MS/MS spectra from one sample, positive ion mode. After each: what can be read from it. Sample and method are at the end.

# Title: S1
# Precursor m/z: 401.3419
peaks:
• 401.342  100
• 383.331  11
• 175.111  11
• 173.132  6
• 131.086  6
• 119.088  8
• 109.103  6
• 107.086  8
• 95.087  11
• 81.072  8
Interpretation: Ion formula C27H45O2+; adduct and structure open. Eluted at 433 s.

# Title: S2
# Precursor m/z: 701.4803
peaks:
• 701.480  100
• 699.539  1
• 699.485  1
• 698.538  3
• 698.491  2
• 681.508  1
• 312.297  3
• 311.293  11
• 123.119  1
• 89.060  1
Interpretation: Ion formula probably C36H70NaO11+. A better scan would help confirm this. Eluted at 431 s.

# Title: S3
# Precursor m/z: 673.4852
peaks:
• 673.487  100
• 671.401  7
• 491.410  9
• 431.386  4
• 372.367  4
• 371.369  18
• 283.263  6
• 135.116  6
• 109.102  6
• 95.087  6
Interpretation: Low-mass fragments fit 109.102 C8H13+, 95.087 C7H11+. No formula scored well. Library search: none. Eluted at 430 s.

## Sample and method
Species: Homo sapiens
Mass spectrometer: maXis
Study design: Fecal samples from American Gut participants were profiled by untargeted LC-MS/MS to demonstrate feature-based molecular networking. Participants are grouped by how many types of plants they eat per week, and other lifestyle factors are recorded.
Preparation in this study: Fecal extracts analysed by untargeted LC-MS/MS on a Bruker maXis qTOF mass spectrometer.
This injection: plant types per week: fewer than 5; material: feces; method: maXis qTOF LC-MS/MS
Study: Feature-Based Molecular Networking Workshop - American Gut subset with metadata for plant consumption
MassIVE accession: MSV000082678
